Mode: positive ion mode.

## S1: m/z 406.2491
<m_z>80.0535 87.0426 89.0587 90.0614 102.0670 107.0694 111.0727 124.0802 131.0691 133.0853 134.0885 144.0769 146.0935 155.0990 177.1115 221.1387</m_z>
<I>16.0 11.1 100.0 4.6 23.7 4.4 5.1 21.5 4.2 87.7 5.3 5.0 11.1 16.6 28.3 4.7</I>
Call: By mass alone: 133.0853 C6H13O3+, 89.0587 C4H9O2+. Often a marker: 133.0853 (polyethylene glycol unit), 89.0587 (polyethylene glycol unit); isomers are possible. Formula: undetermined. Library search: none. Retention 2.8 min.

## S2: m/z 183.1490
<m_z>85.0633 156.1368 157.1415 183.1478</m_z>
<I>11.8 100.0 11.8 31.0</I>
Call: C10H19N2O+; most likely C10H18N2O as [M+H]+. No structure assigned. This scan alone may not settle the call. Retention 2.8 min.
Assigned peaks: 183.1478 precursor | 156.1368 C9H18NO+ loss of HCN

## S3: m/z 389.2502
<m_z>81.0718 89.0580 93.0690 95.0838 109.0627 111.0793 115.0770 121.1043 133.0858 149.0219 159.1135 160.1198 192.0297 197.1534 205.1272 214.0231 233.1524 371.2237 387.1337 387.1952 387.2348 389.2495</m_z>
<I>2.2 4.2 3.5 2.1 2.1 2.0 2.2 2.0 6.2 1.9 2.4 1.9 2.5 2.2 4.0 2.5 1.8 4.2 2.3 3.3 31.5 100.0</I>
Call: By mass alone: 111.0793 C7H11O+, 93.0690 C7H9+. Formula: undetermined. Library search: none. Retention 3.0 min.

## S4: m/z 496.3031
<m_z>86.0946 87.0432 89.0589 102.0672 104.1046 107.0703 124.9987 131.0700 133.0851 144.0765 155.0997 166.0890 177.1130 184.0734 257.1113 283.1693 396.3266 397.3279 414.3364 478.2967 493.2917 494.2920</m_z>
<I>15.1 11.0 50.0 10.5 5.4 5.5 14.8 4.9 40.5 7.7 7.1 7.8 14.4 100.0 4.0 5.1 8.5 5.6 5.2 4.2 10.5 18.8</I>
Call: Tentative composition C23H47NO8P+. Retention 2.9 min.

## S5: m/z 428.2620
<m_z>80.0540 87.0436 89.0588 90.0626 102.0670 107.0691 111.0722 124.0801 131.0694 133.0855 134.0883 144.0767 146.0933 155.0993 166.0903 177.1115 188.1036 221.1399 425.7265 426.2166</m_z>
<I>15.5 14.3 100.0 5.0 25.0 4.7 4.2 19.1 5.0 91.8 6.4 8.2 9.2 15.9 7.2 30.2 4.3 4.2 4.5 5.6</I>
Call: By mass alone: 133.0855 C6H13O3+, 89.0588 C4H9O2+, 87.0436 C4H7O2+. Often a marker: 133.0855 (polyethylene glycol unit), 89.0588 (polyethylene glycol unit); isomers are possible. Formula: undetermined. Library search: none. Retention 2.8 min.

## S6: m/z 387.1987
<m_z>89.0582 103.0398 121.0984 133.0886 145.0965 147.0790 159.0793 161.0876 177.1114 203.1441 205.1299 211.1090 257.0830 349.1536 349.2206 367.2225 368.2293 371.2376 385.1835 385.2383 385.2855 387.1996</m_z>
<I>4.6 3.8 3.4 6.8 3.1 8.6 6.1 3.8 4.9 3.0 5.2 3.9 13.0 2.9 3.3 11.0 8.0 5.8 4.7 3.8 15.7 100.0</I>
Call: By mass alone: 145.0965 C6H13N2O2+. Formula: undetermined. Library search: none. Retention 3.0 min.

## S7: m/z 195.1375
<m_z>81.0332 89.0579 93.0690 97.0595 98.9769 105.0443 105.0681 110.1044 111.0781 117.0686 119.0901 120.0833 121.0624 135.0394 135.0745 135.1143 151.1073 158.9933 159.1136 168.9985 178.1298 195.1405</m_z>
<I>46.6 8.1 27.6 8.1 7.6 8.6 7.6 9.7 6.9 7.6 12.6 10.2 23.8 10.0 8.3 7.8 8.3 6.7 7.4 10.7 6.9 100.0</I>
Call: By mass alone: 93.0690 C7H9+, 81.0332 C5H5O+. Formula: undetermined. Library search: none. Retention 3.0 min.

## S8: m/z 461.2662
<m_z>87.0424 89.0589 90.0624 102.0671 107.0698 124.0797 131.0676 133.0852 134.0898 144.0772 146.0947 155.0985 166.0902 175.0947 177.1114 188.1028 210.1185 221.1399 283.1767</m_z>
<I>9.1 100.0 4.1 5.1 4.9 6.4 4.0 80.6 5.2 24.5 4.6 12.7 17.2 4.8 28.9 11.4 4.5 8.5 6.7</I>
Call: By mass alone: 133.0852 C6H13O3+, 89.0589 C4H9O2+. Often a marker: 133.0852 (polyethylene glycol unit), 89.0589 (polyethylene glycol unit); isomers are possible. Formula: undetermined. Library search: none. Retention 2.8 min.

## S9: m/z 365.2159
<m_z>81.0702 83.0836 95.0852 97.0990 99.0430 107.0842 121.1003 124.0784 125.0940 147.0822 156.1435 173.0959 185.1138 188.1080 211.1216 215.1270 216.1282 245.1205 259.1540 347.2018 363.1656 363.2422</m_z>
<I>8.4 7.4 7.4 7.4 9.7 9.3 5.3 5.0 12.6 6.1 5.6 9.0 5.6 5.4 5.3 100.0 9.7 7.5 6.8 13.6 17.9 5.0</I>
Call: C17H33O8+; most likely C17H32O8 as [M+H]+. No structure assigned. This scan alone may not settle the call. Retention 2.9 min.
Possible structures for C17H32O8 [M+H]+ (probability): O=C(O)CCCCCCCC(=O)OCCOCCOCCOCCO (in silico), p=0.15 | not listed, p=0.85
Assigned peaks: 215.1270 C11H19O4+ loss of C6H14O4 | 173.0959 C12H13O+ loss of C5H20O7 | 121.1003 C9H13+ | 107.0842 C8H11+ | 99.0430 C5H7O2+ | 95.0852 C7H11+ | 81.0702 C6H9+

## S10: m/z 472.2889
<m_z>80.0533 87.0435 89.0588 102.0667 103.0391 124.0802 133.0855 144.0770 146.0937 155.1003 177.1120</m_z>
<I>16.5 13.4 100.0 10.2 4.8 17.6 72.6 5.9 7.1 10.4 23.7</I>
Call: By mass alone: 133.0855 C6H13O3+, 89.0588 C4H9O2+, 87.0435 C4H7O2+. Often a marker: 133.0855 (polyethylene glycol unit), 89.0588 (polyethylene glycol unit); isomers are possible. Formula: undetermined. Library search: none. Retention 2.8 min.

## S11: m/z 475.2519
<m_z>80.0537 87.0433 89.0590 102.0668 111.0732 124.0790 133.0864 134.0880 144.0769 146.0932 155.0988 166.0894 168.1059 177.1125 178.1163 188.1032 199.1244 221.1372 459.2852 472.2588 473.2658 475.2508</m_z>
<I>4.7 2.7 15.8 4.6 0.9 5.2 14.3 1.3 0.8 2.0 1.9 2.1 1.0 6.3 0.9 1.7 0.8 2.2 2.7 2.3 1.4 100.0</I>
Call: Tentative composition C21H40NaO10+. This ion alone may not settle the call. Retention 3.0 min.

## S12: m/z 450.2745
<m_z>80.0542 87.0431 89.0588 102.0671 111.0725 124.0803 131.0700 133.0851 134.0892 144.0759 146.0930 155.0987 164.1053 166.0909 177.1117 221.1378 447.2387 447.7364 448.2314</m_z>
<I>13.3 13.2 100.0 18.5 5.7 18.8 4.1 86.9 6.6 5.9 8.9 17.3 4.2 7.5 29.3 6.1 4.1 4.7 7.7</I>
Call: By mass alone: 144.0759 C5H10N3O2+, 133.0851 C6H13O3+, 89.0588 C4H9O2+, 87.0431 C4H7O2+. Often a marker: 133.0851 (polyethylene glycol unit), 89.0588 (polyethylene glycol unit); isomers are possible. Formula: undetermined. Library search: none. Retention 2.8 min.

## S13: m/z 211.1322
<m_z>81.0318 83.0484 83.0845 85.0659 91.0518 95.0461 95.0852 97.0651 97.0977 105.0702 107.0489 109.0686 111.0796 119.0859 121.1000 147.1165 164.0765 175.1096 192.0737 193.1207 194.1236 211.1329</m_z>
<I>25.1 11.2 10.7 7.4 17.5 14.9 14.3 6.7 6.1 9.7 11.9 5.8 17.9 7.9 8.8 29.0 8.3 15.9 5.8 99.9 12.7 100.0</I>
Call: Tentative composition C12H19O3+. Retention 2.9 min.
Assigned peaks: 211.1329 precursor | 193.1207 C12H17O2+ loss of H2O | 147.1165 C11H15+ loss of CH2O2 + H2O | 121.1000 C9H13+ loss of C3H6O3 | 111.0796 C7H11O+ loss of C5H8O2 | 107.0489 C7H7O+ loss of C5H12O2 | 105.0702 C8H9+ loss of C4H10O3 | 97.0651 C6H9O+ loss of C6H10O2 | 95.0852 C7H11+ loss of C5H8O3 | 83.0845 C6H11+ loss of C6H8O3 | 83.0484 C5H7O+ loss of C7H12O2

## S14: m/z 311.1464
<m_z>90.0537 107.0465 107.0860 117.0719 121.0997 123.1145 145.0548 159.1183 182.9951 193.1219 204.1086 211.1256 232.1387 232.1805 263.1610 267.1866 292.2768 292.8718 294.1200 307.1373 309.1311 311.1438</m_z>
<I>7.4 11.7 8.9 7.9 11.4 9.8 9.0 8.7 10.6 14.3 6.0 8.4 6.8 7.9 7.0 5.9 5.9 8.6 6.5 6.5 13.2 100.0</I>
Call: Tentative composition C14H24NaO6+. This ion alone may not settle the call. Retention 2.9 min.

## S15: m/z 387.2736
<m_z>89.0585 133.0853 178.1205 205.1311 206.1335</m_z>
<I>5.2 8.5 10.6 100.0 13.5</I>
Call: The ion is C20H36N4NaO2+. This scan alone may not settle the call. Retention 2.9 min.

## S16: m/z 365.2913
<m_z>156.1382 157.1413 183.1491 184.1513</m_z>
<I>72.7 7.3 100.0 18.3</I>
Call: Tentative composition C20H37N4O2+. This ion alone may not settle the call. Retention 2.9 min.
Assigned peaks: 183.1491 C10H19N2O+ loss of C10H18N2O | 156.1382 C9H18NO+

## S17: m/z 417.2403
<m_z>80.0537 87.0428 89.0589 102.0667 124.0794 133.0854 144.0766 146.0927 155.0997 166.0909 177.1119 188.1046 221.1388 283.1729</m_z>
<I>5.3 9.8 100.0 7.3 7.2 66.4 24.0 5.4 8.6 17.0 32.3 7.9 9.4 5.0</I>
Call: Likely magnesium adduct ion: MgC13H37N4O9+. Retention 2.8 min.

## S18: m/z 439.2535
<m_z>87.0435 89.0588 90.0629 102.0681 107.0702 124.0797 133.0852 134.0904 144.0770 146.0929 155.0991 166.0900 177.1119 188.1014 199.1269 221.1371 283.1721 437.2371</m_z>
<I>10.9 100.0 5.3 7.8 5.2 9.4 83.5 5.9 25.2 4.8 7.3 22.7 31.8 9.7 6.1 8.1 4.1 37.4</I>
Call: By mass alone: 133.0852 C6H13O3+, 107.0702 C4H11O3+, 89.0588 C4H9O2+, 87.0435 C4H7O2+. Often a marker: 133.0852 (polyethylene glycol unit), 89.0588 (polyethylene glycol unit); isomers are possible. Formula: undetermined. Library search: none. Retention 2.8 min.

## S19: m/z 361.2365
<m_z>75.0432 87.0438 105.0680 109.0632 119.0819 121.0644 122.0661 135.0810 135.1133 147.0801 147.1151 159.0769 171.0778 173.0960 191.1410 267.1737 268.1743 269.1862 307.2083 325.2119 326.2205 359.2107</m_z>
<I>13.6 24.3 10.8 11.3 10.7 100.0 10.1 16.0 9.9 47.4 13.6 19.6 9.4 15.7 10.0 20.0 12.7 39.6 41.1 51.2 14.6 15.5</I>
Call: C22H33O4+; most likely C22H32O4 as [M+H]+. No structure assigned. Retention 3.1 min.
Possible structures for C22H32O4 [M+H]+ (probability): CC(CO)C1CC(O)C2C3CCC4=CC(=O)C=CC4(C)C3C(O)CC12C, p=0.05 | CC1CC2C(C(O)CC3(C)C(C(O)CO)CCC23)C2(C)C=CC(=O)C=C12, p=0.04 | CC12C=CC(=O)C=C1CCC1C2C(O)CC2(C)C(C(O)CO)CCCC12, p=0.03 | not listed, p=0.88
Assigned peaks: 267.1737 C19H23O+ loss of C3H10O3 | 191.1410 C13H19O+ loss of C9H14O3 | 173.0960 C12H13O+ loss of C10H20O3 | 147.1151 C11H15+ | 147.0801 C10H11O+ | 121.0644 C8H9O+ | 109.0632 C7H9O+ | 87.0438 C4H7O2+ | 75.0432 C3H7O2+

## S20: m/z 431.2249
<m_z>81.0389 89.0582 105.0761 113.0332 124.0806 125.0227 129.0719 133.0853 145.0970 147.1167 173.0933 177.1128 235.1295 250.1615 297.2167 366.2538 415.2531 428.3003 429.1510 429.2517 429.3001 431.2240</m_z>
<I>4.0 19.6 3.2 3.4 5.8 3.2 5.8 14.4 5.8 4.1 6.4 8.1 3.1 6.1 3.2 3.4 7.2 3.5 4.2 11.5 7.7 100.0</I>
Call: The ion is C19H36NaO9+. This ion alone may not settle the call. Retention 3.0 min.

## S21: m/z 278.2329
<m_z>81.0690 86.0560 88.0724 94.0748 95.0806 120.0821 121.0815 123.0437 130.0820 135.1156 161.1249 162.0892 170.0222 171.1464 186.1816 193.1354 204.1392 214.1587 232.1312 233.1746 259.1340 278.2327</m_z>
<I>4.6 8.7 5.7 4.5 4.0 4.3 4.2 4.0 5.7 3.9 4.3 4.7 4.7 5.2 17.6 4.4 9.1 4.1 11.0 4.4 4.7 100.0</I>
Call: Precursor loses C2H7N to 233.1746. Formula: undetermined. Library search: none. Retention 2.9 min.

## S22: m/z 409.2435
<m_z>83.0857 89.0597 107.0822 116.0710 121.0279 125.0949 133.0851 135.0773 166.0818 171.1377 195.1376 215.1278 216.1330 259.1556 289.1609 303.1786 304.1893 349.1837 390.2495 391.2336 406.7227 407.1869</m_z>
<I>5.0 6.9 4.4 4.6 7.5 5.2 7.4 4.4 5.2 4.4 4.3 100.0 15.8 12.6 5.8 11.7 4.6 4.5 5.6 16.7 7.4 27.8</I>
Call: The ion is C19H37O9+. This scan alone may not settle the call. Retention 3.0 min.

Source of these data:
Sample origin: Homo sapiens
MS platform: maXis
Study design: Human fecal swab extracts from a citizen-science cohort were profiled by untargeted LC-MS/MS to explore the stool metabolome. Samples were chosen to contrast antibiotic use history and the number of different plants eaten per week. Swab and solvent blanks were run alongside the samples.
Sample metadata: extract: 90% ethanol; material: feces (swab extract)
Study: AMG 500 09202016
